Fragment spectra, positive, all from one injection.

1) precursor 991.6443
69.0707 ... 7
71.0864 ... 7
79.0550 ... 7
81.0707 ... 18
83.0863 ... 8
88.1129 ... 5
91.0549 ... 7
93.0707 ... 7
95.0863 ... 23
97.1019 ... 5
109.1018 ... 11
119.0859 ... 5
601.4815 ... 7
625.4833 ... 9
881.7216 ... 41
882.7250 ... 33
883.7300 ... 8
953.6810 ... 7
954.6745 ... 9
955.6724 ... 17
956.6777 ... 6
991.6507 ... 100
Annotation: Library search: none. No confident formula. Neutral losses: HCl to 955.6724. Small ions: 119.0859 C9H11+, 109.1018 C8H13+, 97.1019 C7H13+, 95.0863 C7H11+, 93.0707 C7H9+, 91.0549 C7H7+, 88.1129 C5H14N+, 83.0863 C6H11+, 81.0707 C6H9+, 79.0550 C6H7+, 71.0864 C5H11+, 69.0707 C5H9+. Often a marker: 91.0549 (benzyl or tropylium); isomers are possible. Observed at 15.5 min.

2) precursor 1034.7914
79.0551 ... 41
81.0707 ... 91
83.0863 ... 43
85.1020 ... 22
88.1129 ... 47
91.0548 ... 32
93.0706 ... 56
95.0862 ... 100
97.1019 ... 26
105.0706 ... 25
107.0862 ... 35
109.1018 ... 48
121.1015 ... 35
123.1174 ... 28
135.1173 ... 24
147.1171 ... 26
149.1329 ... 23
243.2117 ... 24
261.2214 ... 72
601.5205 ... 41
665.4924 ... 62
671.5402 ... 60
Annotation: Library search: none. No confident formula. Small ions: 149.1329 C11H17+, 147.1171 C11H15+, 135.1173 C10H15+, 123.1174 C9H15+, 121.1015 C9H13+, 109.1018 C8H13+, 107.0862 C8H11+, 105.0706 C8H9+, 97.1019 C7H13+, 95.0862 C7H11+, 93.0706 C7H9+, 91.0548 C7H7+, 88.1129 C5H14N+, 85.1020 C6H13+, 83.0863 C6H11+, 81.0707 C6H9+, 79.0551 C6H7+. Often a marker: 91.0548 (benzyl or tropylium); isomers are possible. Observed at 15.4 min.

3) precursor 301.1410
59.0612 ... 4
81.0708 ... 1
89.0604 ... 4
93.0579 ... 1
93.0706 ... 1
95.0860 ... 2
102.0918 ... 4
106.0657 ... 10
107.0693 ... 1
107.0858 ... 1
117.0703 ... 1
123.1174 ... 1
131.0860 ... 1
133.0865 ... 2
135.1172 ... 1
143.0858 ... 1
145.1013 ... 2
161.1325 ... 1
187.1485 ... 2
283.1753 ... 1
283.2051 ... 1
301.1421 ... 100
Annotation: Ion formula probably C16H22NaO4+. A better scan would help confirm this. Observed at 15.4 min.

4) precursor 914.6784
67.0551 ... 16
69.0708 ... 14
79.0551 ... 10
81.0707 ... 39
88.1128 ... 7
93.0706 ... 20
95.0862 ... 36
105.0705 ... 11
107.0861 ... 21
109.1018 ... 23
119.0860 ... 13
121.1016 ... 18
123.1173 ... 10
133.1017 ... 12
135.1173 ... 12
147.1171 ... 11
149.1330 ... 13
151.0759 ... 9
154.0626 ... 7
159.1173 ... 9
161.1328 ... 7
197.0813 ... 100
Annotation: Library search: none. No confident formula. Small ions: 161.1328 C12H17+, 159.1173 C12H15+, 149.1330 C11H17+, 147.1171 C11H15+, 135.1173 C10H15+, 133.1017 C10H13+, 123.1173 C9H15+, 121.1016 C9H13+, 119.0860 C9H11+, 109.1018 C8H13+, 107.0861 C8H11+, 105.0705 C8H9+, 95.0862 C7H11+, 93.0706 C7H9+, 88.1128 C5H14N+, 81.0707 C6H9+, 79.0551 C6H7+, 69.0708 C5H9+, 67.0551 C5H7+. Observed at 15.4 min.

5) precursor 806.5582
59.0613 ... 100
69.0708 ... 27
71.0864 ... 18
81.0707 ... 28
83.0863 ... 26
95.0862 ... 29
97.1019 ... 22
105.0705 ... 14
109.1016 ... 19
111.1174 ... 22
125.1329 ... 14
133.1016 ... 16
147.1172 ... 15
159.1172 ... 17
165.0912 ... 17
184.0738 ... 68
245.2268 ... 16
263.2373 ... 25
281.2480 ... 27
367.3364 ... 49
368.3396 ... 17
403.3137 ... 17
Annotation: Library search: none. No confident formula. Small ions: 159.1172 C12H15+, 147.1172 C11H15+, 133.1016 C10H13+, 125.1329 C9H17+, 111.1174 C8H15+, 109.1016 C8H13+, 105.0705 C8H9+, 97.1019 C7H13+, 95.0862 C7H11+, 83.0863 C6H11+, 81.0707 C6H9+, 71.0864 C5H11+, 69.0708 C5H9+, 59.0613 C2H7N2+. Observed at 15.4 min.

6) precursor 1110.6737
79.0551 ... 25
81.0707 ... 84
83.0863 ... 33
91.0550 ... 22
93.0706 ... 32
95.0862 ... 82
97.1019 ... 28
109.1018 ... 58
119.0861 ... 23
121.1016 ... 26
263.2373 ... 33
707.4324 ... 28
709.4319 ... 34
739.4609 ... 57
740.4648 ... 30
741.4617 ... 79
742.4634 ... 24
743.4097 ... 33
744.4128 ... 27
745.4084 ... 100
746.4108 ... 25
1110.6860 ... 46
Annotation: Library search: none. No confident formula. Small ions: 121.1016 C9H13+, 119.0861 C9H11+, 109.1018 C8H13+, 97.1019 C7H13+, 95.0862 C7H11+, 93.0706 C7H9+, 91.0550 C7H7+, 83.0863 C6H11+, 81.0707 C6H9+, 79.0551 C6H7+. Often a marker: 91.0550 (benzyl or tropylium); isomers are possible. Observed at 15.4 min.

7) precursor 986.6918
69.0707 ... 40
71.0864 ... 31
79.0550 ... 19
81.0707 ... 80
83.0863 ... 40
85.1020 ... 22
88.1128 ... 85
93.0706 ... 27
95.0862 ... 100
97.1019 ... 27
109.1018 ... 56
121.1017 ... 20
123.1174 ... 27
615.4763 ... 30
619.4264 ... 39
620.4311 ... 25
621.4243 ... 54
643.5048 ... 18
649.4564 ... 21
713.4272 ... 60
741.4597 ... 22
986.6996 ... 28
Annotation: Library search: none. No confident formula. Small ions: 123.1174 C9H15+, 121.1017 C9H13+, 109.1018 C8H13+, 97.1019 C7H13+, 95.0862 C7H11+, 93.0706 C7H9+, 88.1128 C5H14N+, 85.1020 C6H13+, 83.0863 C6H11+, 81.0707 C6H9+, 79.0550 C6H7+, 71.0864 C5H11+, 69.0707 C5H9+. Observed at 15.4 min.

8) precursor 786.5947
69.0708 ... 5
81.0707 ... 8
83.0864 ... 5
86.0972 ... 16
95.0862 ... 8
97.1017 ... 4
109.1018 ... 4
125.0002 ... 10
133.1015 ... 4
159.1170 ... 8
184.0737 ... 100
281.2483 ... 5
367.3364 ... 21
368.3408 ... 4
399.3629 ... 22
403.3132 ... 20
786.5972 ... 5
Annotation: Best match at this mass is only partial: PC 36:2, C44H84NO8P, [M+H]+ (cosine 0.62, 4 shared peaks). No confident formula. Small ions: 95.0862 C7H11+, 86.0972 C5H12N+, 81.0707 C6H9+, 69.0708 C5H9+. Observed at 15.4 min.

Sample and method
Sample origin: Homo sapiens
Mass spectrometer: Q-Exactive
Preparation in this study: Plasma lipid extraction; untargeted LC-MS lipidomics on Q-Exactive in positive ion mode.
Clinical group: early-stage lung cancer
Material: plasma
Method: positive mode LC-MS, Q-Exactive
Dataset: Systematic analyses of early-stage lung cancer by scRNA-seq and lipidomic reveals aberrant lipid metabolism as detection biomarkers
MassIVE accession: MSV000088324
